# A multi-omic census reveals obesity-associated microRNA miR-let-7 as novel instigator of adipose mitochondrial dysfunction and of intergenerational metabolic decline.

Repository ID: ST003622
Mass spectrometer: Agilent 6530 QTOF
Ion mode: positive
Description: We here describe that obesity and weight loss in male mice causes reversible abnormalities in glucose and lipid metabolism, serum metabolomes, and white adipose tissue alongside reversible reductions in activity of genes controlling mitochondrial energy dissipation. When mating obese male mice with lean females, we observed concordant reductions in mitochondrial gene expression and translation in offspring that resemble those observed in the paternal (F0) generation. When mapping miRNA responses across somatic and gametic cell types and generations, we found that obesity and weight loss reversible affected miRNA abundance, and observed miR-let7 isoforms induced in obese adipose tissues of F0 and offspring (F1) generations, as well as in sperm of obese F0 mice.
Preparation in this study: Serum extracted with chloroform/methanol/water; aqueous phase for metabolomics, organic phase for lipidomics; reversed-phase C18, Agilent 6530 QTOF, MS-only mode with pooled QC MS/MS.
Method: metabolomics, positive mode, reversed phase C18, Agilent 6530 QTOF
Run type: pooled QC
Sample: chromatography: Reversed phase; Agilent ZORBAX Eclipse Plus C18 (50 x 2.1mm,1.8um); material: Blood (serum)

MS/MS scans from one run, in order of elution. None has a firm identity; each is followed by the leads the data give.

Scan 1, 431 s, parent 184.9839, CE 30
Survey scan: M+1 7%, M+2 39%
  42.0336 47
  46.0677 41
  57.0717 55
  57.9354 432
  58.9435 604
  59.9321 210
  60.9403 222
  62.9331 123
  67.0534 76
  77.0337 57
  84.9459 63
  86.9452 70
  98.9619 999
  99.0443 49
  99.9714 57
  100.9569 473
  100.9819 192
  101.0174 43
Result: Likely inorganic or metal-containing ion. (p = 0.80)

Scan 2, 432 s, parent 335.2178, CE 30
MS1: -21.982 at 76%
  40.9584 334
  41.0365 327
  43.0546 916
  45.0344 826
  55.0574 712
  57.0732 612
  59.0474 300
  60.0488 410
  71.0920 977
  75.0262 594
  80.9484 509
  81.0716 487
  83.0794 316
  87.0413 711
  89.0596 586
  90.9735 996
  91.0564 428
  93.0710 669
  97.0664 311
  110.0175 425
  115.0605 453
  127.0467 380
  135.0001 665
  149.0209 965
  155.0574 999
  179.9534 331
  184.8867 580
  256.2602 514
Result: Low-mass fragments fit 93.0710 C7H9+, 89.0596 C4H9O2+, 45.0344 C2H5O+, 43.0546 C3H7+. Often a marker: 89.0596 (polyethylene glycol unit); isomers are possible. Formula: undetermined. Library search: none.

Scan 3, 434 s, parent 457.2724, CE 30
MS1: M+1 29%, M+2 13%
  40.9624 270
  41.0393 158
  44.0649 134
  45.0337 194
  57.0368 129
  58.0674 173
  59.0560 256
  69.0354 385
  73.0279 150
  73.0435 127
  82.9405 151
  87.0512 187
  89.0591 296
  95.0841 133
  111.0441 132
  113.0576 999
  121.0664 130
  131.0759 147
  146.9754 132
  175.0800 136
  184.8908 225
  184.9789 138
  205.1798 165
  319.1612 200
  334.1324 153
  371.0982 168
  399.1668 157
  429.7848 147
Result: Low-mass fragments fit 89.0591 C4H9O2+, 73.0279 C3H5O2+, 45.0337 C2H5O+, 41.0393 C3H5+. Often a marker: 89.0591 (polyethylene glycol unit); isomers are possible. Formula: undetermined. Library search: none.

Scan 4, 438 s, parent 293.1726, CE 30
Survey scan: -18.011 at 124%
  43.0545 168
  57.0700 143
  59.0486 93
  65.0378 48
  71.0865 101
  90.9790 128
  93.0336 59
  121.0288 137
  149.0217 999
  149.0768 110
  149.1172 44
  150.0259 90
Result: Tentative composition C17H25O4+. Another ion of the same compound would help confirm this. Much of the strong signal is not assigned to this ion.

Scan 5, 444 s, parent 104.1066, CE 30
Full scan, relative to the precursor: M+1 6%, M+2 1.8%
  43.0182 108 (C2H3O+ (loss of C3H11N))
  44.0505 313 (C2H6N+ (loss of C3H8O))
  45.0340 279 (C2H5O+ (loss of C3H9N))
  45.0574 386
  58.0665 999
  59.0729 56
  60.0818 483 (C3H10N+ (loss of C2H4O))
Result: Tentative composition C5H14NO+. Possibly formed in the source. (p = 0.73)

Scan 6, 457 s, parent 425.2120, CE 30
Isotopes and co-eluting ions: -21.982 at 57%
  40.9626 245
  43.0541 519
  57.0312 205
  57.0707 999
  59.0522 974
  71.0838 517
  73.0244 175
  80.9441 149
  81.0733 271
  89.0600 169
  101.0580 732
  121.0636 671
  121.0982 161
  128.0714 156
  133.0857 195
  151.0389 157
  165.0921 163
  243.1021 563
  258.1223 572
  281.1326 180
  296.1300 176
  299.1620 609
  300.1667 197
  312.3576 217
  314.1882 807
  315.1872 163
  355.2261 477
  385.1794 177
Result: Low-mass fragments fit 128.0714 C6H10NO2+, 89.0600 C4H9O2+, 57.0707 C4H9+, 43.0541 C3H7+. Often a marker: 89.0600 (polyethylene glycol unit); isomers are possible. Formula: undetermined. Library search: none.

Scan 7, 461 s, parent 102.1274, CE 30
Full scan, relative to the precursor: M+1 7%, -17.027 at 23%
  43.0387 51
  44.0501 160 (C2H6N+ (loss of C4H10))
  45.0347 168
  45.0563 138
  46.0686 56
  58.0658 999 (C3H8N+ (loss of C3H8))
  59.0714 67
  60.0813 178 (C3H10N+ (loss of C3H6))
Result: Tentative composition C6H16N+. The call may need more than this one scan. (p = 0.84).
Possible structures for C6H16N [M]+ (probability): trimethyl(propyl)azanium, CCC[N+](C)(C)C: 0.37 | trimethyl(propan-2-yl)azanium, CC(C)[N+](C)(C)C: 0.04 | other: 0.59

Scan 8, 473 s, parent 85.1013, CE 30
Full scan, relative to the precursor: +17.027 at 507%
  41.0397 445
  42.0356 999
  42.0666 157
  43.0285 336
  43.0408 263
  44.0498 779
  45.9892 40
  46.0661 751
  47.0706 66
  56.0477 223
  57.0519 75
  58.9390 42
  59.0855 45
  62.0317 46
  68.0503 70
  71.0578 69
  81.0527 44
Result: Tentative composition C6H13+. Another ion of the same compound would help confirm this. Much of the strong signal is not assigned to this ion.

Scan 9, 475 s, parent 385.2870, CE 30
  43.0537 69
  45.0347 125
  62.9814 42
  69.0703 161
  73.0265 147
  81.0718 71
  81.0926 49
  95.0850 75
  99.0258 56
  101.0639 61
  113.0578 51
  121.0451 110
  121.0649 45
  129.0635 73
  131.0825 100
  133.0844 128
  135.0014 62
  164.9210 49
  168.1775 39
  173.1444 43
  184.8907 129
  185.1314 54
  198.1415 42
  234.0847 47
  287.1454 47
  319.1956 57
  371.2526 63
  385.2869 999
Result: Low-mass fragments fit 69.0703 C5H9+, 45.0347 C2H5O+, 43.0537 C3H7+. Formula: undetermined. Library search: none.

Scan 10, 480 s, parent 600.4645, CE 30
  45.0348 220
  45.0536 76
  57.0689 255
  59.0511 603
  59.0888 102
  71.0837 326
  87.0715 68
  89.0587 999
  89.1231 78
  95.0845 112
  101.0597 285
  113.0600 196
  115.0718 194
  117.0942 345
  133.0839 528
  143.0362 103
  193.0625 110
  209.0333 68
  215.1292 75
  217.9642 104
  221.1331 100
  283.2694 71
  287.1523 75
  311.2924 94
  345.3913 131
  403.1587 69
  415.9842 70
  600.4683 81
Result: Tentatively Polidocanol, CCCCCCCCCCCCOCCOCCOCCOCCOCCOCCOCCOCCOCCO or a related isomer (C30H62O10, [M+NH4]+). Much of the strong signal is not assigned to this ion.

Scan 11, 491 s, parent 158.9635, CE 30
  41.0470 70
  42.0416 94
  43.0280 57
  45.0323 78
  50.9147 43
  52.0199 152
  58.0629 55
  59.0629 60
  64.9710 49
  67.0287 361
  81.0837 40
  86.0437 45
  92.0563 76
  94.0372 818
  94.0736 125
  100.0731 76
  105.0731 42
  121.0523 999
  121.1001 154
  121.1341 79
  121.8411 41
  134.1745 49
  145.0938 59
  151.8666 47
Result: Formula: undetermined. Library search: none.

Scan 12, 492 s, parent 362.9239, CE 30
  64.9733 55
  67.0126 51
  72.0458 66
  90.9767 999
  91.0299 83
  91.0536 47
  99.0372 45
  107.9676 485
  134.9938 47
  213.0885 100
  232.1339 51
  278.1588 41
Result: Likely inorganic or metal-containing ion. This scan alone may not settle the call. (p = 0.61)

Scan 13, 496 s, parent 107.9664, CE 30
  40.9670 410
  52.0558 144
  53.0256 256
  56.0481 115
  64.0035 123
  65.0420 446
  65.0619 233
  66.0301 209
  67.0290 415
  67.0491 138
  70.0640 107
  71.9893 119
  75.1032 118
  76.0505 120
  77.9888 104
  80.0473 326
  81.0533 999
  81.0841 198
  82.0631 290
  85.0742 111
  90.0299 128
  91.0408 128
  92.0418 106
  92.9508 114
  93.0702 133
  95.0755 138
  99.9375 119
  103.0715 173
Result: Losses from the precursor: HCl to 71.9893. Formula: undetermined. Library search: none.

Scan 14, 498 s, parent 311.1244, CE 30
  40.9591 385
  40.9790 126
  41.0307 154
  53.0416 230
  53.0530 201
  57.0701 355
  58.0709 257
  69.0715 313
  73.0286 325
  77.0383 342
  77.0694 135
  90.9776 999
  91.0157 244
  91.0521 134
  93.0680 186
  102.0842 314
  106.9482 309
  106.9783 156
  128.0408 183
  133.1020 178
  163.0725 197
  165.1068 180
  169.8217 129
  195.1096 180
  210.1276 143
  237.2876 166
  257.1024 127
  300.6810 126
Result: Low-mass fragments fit 133.1020 C10H13+, 77.0383 C6H5+, 73.0286 C3H5O2+, 57.0701 C4H9+. Formula: undetermined. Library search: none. The spectrum may be mixed.

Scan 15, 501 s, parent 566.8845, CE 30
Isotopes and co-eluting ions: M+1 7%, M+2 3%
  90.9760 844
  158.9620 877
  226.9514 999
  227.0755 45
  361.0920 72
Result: Likely inorganic or metal-containing ion. (p = 0.80)

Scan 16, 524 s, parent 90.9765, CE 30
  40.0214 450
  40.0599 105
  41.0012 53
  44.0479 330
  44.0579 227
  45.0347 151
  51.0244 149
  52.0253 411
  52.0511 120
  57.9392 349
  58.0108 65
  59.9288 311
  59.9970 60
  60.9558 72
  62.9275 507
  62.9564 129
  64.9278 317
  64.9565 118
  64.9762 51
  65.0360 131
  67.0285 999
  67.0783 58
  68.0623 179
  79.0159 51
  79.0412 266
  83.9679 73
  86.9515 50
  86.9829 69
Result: Formula: undetermined. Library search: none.

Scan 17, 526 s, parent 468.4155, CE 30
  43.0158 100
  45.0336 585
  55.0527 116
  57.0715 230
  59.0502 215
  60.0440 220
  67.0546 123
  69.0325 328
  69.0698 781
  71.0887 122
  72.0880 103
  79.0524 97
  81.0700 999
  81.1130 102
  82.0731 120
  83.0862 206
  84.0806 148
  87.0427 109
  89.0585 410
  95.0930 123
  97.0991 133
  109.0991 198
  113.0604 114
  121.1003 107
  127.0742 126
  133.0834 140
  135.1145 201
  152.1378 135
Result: Low-mass fragments fit 113.0604 C6H9O2+, 89.0585 C4H9O2+, 84.0806 C5H10N+, 83.0862 C6H11+, 81.0700 C6H9+, 69.0698 C5H9+, 67.0546 C5H7+, 60.0440 C2H6NO+, 59.0502 C3H7O+, 45.0336 C2H5O+. Often a marker: 89.0585 (polyethylene glycol unit); isomers are possible. Formula: undetermined. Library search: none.

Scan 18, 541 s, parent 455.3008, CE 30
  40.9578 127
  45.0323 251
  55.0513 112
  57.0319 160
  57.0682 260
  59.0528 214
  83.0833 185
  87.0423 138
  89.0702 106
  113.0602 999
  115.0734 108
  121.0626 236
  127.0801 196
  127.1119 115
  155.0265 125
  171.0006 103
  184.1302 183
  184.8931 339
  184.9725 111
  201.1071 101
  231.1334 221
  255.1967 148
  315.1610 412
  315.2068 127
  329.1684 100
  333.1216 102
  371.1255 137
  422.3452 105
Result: Low-mass fragments fit 89.0702 C3H9N2O+, 45.0323 C2H5O+. Formula: undetermined. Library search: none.

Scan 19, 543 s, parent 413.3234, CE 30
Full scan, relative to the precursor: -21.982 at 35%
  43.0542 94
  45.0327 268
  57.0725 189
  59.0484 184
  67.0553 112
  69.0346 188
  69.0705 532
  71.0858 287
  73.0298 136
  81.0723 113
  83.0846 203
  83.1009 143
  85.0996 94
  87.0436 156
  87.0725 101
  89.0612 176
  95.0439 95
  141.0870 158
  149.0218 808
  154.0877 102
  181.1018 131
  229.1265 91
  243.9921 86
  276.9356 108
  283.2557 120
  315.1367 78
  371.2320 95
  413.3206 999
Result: Low-mass fragments fit 87.0436 C4H7O2+, 83.0846 C6H11+, 71.0858 C5H11+, 69.0705 C5H9+, 69.0346 C4H5O+, 67.0553 C5H7+, 59.0484 C3H7O+, 45.0327 C2H5O+, 43.0542 C3H7+. Formula: undetermined. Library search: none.
